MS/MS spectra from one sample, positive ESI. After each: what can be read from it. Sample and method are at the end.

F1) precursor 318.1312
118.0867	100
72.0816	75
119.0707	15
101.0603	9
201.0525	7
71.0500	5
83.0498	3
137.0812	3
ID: Formula candidates: C10H25NO8P+ (97% of fragment height); C15H21NNaO5+ (97% of fragment height). Top candidate: [M+H]+ of C10H24NO8P. Assuming C10H25NO8P+: assigned ions: 201.0525 C5H14O6P+, 119.0707 C5H11O3+, 118.0867 C5H12NO2+, 101.0603 C5H9O2+, 72.0816 C4H10N+, 71.0500 C4H7O+. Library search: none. Retention 328 s. Collision energy 35.

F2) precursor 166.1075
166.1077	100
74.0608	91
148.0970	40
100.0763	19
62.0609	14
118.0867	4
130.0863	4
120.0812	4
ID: [M+H]+ of C6H15NO4; best candidate, uncertain: 2-(2-hydroxyethylamino)-2-(hydroxymethyl)propane-1,3-diol, OCCNC(CO)(CO)CO. Likely class: Organonitrogen compounds. Estimated probability 0.58. Retention 328 s. Collision energy 35.
Ranked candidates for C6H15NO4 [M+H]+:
2-(2-hydroxyethylamino)-2-(hydroxymethyl)propane-1,3-diol, OCCNC(CO)(CO)CO: 0.58
other: 0.42
Peaks:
62.0609 = C2H8NO+ (C4H8O3 lost)
74.0608 = C3H8NO+ (C3H8O3 lost)
100.0763 = C5H10NO+ (CH6O3 lost)
118.0867 = C5H12NO2+ (CH4O2 lost)
130.0863 = C6H12NO2+ (2 H2O lost)
148.0970 = C6H14NO3+ (H2O lost)
166.1077 = C6H16NO4+ (precursor)

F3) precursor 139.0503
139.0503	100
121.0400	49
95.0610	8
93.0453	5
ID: Likely Urocanic acid, O=C(O)C=Cc1cnc[nH]1 or a close isomer (C6H6N2O2, [M+H]+). Likely class: Azoles. Estimated probability 0.75. Retention 330 s. Collision energy 35.
Ranked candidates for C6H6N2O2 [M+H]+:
Urocanic acid, O=C(O)C=Cc1cnc[nH]1: 0.46
other: 0.54
Peaks:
93.0453 = C5H5N2+ (CH2O2 lost)
95.0610 = C5H7N2+ (CO2 lost)
121.0400 = C6H5N2O+ (H2O lost)
139.0503 = C6H7N2O2+ (precursor)

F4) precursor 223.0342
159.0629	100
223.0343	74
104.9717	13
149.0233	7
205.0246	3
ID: Tentative composition C5H13NaO6P+. Retention 331 s. Collision energy 35.

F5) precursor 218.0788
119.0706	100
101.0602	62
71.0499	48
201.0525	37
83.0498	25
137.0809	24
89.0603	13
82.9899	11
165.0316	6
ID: [M+NH4]+ of C5H13O6P; best candidate, uncertain: OCC(CO)(CO)COP(O)O. Estimated probability 0.56. Retention 331 s. Collision energy 35.
Ranked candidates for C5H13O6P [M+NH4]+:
OCC(CO)(CO)COP(O)O: 0.56
other: 0.44
Peaks:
71.0499 = C4H7O+ (CH10NO5P lost)
82.9899 = H4O3P+ (C5H13NO3 lost)
83.0498 = C5H7O+ (H10NO5P lost)
89.0603 = C4H9O2+ (CH8NO4P lost)
101.0602 = C5H9O2+ (H8NO4P lost)
119.0706 = C5H11O3+ (H6NO3P lost)
165.0316 = C5H10O4P+ (2 H2O + NH3 lost)
201.0525 = C5H14O6P+ (NH3 lost)

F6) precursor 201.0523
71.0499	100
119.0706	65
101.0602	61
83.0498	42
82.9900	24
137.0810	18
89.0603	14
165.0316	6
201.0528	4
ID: [M+H]+ of C5H13O6P, probably OCC(CO)(CO)COP(O)O. Estimated probability 0.72. Retention 334 s. Collision energy 35.
Ranked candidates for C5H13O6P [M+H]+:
OCC(CO)(CO)COP(O)O: 0.72
other: 0.28
Peaks:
71.0499 = C4H7O+ (CH7O5P lost)
82.9900 = H4O3P+ (C5H10O3 lost)
83.0498 = C5H7O+ (H7O5P lost)
89.0603 = C4H9O2+ (CH5O4P lost)
101.0602 = C5H9O2+ (H5O4P lost)
119.0706 = C5H11O3+ (piece *CC(CO)(CO)CO)
165.0316 = C5H10O4P+ (2 H2O lost)
201.0528 = C5H14O6P+ (precursor)

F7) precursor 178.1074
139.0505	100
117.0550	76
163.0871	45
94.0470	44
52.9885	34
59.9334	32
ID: Tentative composition C7H16NO4+. Much of the strong signal is not assigned to this ion. Retention 337 s. Collision energy 35.

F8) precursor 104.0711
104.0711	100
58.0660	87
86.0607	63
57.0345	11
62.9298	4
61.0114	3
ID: [M+H]+ of C4H9NO2, probably 3-aminoisobutanoic acid, CC(CN)C(=O)O. Estimated probability 0.70. Retention 337 s. Collision energy 35.
Ranked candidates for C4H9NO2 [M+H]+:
3-aminoisobutanoic acid, CC(CN)C(=O)O: 0.70
other: 0.30
Peaks:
57.0345 = C3H5O+ (CH5NO lost)
58.0660 = C3H8N+ (CH2O2 lost)
86.0607 = C4H8NO+ (H2O lost)
104.0711 = C4H10NO2+ (precursor)

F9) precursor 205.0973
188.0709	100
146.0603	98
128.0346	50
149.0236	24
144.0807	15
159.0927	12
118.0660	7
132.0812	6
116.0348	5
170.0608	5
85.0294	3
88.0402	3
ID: [M+H]+ of C11H12N2O2, probably Tryptophan, NC(Cc1c[nH]c2ccccc12)C(=O)O. Estimated probability 0.81. Retention 340 s. Collision energy 35.
Ranked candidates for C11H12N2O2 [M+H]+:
Tryptophan, NC(Cc1c[nH]c2ccccc12)C(=O)O: 0.81
other: 0.19
Peaks:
118.0660 = C8H8N+ (piece *c1c[nH]c2ccccc12)
132.0812 = C9H10N+ (piece *Cc1c[nH]c2ccccc12)
144.0807 = C10H10N+ (CH3NO2 lost)
146.0603 = C9H8NO+ (C2H5NO lost)
159.0927 = C10H11N2+ tryptophan immonium
170.0608 = C11H8NO+ (H2O + NH3 lost)
188.0709 = C11H10NO2+ (NH3 lost)

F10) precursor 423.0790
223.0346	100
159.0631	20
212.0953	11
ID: Tentative composition C10H26NaO12P2+. Another ion of the same compound would help confirm this. Estimated probability 0.89. Retention 346 s. Collision energy 35.
Peaks:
159.0631 = C5H12NaO4+
223.0346 = C5H13NaO6P+

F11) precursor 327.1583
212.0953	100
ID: Formula candidates: C12H27N2O6S+ (85% of fragment height). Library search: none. Retention 349 s. Collision energy 35.

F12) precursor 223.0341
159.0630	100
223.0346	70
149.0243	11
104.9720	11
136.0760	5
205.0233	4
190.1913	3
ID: Tentative composition C5H13NaO6P+. Retention 352 s. Collision energy 35.

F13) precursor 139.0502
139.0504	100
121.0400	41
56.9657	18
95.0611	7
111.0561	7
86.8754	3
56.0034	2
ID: [M+H]+ of C6H6N2O2, probably Urocanic acid, O=C(O)C=Cc1cnc[nH]1. Likely class: Azoles. Estimated probability 0.87. Retention 355 s. Collision energy 35.
Ranked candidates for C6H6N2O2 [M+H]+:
Urocanic acid, O=C(O)C=Cc1cnc[nH]1: 0.87
2-(1H-pyrimidin-6-ylidene)acetic acid, O=C(O)C=C1C=CN=CN1: 0.04
other: 0.09
Peaks:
95.0611 = C5H7N2+ (CO2 lost)
111.0561 = C5H7N2O+ (CO lost)
121.0400 = C6H5N2O+ (H2O lost)
139.0504 = C6H7N2O2+ (precursor)

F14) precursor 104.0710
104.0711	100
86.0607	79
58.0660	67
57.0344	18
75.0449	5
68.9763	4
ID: [M+H]+ of C4H9NO2; best candidate, uncertain: 3-aminoisobutanoic acid, CC(CN)C(=O)O. Estimated probability 0.69. Retention 359 s. Collision energy 35.
Ranked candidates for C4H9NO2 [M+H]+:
3-aminoisobutanoic acid, CC(CN)C(=O)O: 0.69
other: 0.31
Peaks:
57.0344 = C3H5O+ (CH5NO lost)
58.0660 = C3H8N+ (CH2O2 lost)
75.0449 = C3H7O2+ (CH3N lost)
86.0607 = C4H8NO+ (H2O lost)
104.0711 = C4H10NO2+ (precursor)

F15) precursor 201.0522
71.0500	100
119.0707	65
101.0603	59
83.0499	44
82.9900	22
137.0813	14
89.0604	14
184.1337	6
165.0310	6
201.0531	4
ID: [M+H]+ of C5H13O6P, probably OCC(CO)(CO)COP(O)O. Estimated probability 0.72. Retention 362 s. Collision energy 35.
Ranked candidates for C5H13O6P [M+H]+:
OCC(CO)(CO)COP(O)O: 0.72
other: 0.28
Peaks:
71.0500 = C4H7O+ (CH7O5P lost)
82.9900 = H4O3P+ (C5H10O3 lost)
83.0499 = C5H7O+ (H7O5P lost)
89.0604 = C4H9O2+ (CH5O4P lost)
101.0603 = C5H9O2+ (H5O4P lost)
119.0707 = C5H11O3+ (piece *CC(CO)(CO)CO)
165.0310 = C5H10O4P+ (2 H2O lost)
201.0531 = C5H14O6P+ (precursor)

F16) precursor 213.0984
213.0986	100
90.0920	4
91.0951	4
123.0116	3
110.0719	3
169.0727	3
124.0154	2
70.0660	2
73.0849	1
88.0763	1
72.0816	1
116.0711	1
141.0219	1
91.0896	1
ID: The ion is C7H18NO4S+. The selected precursor is its M+1 isotope peak. Retention 362 s. Collision energy 35.

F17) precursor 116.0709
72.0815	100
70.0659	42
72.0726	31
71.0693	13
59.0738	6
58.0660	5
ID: [M+H]+ of C5H9NO2; best candidate, uncertain: Proline, O=C(O)C1CCCN1. Estimated probability 0.59. Retention 368 s. Collision energy 35.
Ranked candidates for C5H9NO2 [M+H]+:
Proline, O=C(O)C1CCCN1: 0.59
2-imino-3-methylbutanoic acid, CC(C)C(=N)C(=O)O: 0.05
2-iminopentanoic acid, CCCC(=N)C(=O)O: 0.04
other: 0.32
Peaks:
58.0660 = C3H8N+ (C2H2O2 lost)
70.0659 = C4H8N+ (CH2O2 lost)
72.0815 = C4H10N+ (CO2 lost)

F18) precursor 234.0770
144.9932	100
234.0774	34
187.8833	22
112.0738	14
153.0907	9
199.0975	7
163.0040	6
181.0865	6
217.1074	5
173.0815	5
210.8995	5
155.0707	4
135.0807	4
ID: Ion C7H17NNaO4S+, likely [M+Na]+ of C7H17NO4S; structure open. Estimated probability 0.86. Retention 378 s. Collision energy 35.
Ranked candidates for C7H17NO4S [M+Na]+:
C[N+](C)(CCO)CCCS(=O)(=O)[O-]: 0.32
other: 0.68
Peaks:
112.0738 = C4H11NNaO+ (C3H6O3S lost)
144.9932 = C3H6NaO3S+ (C4H11NO lost)
163.0040 = C3H8NaO4S+ (C4H9N lost)
234.0774 = C7H17NNaO4S+ (precursor)

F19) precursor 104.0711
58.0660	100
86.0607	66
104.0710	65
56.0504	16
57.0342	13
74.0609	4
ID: [M+H]+ of C4H9NO2; best candidate, uncertain: 3-aminoisobutanoic acid, CC(CN)C(=O)O. Estimated probability 0.69. Retention 381 s. Collision energy 35.
Ranked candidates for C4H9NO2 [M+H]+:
3-aminoisobutanoic acid, CC(CN)C(=O)O: 0.69
other: 0.31
Peaks:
56.0504 = C3H6N+ (CH4O2 lost)
57.0342 = C3H5O+ (CH5NO lost)
58.0660 = C3H8N+ (CH2O2 lost)
86.0607 = C4H8NO+ (H2O lost)
104.0710 = C4H10NO2+ (precursor)

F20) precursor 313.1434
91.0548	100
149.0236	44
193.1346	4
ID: Likely Benzyl butyl phthalate, CCCCOC(=O)c1ccccc1C(=O)OCc1ccccc1 or a close isomer (C19H20O4, [M+H]+). Estimated probability 0.86. Retention 385 s. Collision energy 35.
Ranked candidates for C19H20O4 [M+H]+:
Benzyl butyl phthalate, CCCCOC(=O)c1ccccc1C(=O)OCc1ccccc1: 0.86
other: 0.14
Peaks:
91.0548 = C7H7+
149.0236 = C8H5O3+ (C11H16O lost)

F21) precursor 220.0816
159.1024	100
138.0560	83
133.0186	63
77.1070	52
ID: The ion is C8H14NO6+. This scan alone may not settle the call. Much of the strong signal is not assigned to this ion. Retention 388 s. Collision energy 35.

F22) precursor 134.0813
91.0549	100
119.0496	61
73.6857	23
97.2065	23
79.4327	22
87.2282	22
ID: The ion is C5H12NO3+. This scan alone may not settle the call. Much of the strong signal is not assigned to this ion. Retention 397 s. Collision energy 35.

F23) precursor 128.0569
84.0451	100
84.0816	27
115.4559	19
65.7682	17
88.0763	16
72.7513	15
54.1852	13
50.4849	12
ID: Tentative composition C3H6N5O+. Much of the strong signal is not assigned to this ion. Retention 400 s. Collision energy 35.

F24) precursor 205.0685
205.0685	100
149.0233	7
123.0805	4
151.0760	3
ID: The ion is C6H14NaO6+. Another ion of the same compound would help confirm this. Retention 403 s. Collision energy 35.

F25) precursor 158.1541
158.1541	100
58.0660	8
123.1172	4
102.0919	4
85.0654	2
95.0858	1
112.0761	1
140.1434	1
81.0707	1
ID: [M+H]+ of C9H19NO, probably 2,2,6,6-Tetramethyl-4-piperidinol, CC1(C)CC(O)CC(C)(C)N1. Estimated probability 0.76. Retention 407 s. Collision energy 35.
Ranked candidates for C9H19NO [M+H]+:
2,2,6,6-Tetramethyl-4-piperidinol, CC1(C)CC(O)CC(C)(C)N1: 0.76
other: 0.24
Peaks:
58.0660 = C3H8N+ (C6H12O lost)
81.0707 = C6H9+ (C3H11NO lost)
85.0654 = C5H9O+ (C4H11N lost)
95.0858 = C7H11+ (C2H9NO lost)
102.0919 = C5H12NO+ (C4H8 lost)
123.1172 = C9H15+ (H2O + NH3 lost)
140.1434 = C9H18N+ (H2O lost)
158.1541 = C9H20NO+ (precursor)

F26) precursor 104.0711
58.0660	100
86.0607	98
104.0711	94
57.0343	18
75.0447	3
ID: [M+H]+ of C4H9NO2, probably 3-aminoisobutanoic acid, CC(CN)C(=O)O. Estimated probability 0.70. Retention 410 s. Collision energy 35.
Ranked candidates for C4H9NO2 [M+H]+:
3-aminoisobutanoic acid, CC(CN)C(=O)O: 0.70
other: 0.30
Peaks:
57.0343 = C3H5O+ (CH5NO lost)
58.0660 = C3H8N+ (CH2O2 lost)
86.0607 = C4H8NO+ (H2O lost)
104.0711 = C4H10NO2+ (precursor)

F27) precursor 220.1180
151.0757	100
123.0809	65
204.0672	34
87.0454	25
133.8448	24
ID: Tentative composition C9H18NO5+. Retention 410 s. Collision energy 35.

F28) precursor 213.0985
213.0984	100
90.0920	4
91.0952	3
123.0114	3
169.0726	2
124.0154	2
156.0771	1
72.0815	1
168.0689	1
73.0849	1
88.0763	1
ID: The ion is C7H18NO4S+. The selected precursor is its M+1 isotope peak. Retention 413 s. Collision energy 35.

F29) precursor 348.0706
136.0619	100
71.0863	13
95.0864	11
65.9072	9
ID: Ion C10H15N5O7P+, likely [M+H]+ of C10H14N5O7P; structure open. Estimated probability 0.77. The spectrum may be mixed. Retention 413 s. Collision energy 35.
Ranked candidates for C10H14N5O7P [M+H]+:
2'-Adenylic acid, Nc1ncnc2c1ncn2C1OC(CO)C(O)C1OP(=O)(O)O: 0.26
3'-AMP, Nc1ncnc2c1ncn2C1OC(CO)C(OP(=O)(O)O)C1O: 0.04
adenosine 5'-monophosphate, Nc1ncnc2c1ncn2C1OC(COP(=O)(O)O)C(O)C1O: 0.04
other: 0.66
Peaks:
71.0863 = C5H11+
95.0864 = C7H11+

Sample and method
Species: Mus musculus
Acquired on: Thermo Q Exactive Orbitrap
Genotype: Akita diabetic dam
Time: embryonic day 10
Treatment: 13C-glucose infusion of dam for 3 hours
Health: diabetic pregnancy (hyperglycemic)
Material: fetal heart
This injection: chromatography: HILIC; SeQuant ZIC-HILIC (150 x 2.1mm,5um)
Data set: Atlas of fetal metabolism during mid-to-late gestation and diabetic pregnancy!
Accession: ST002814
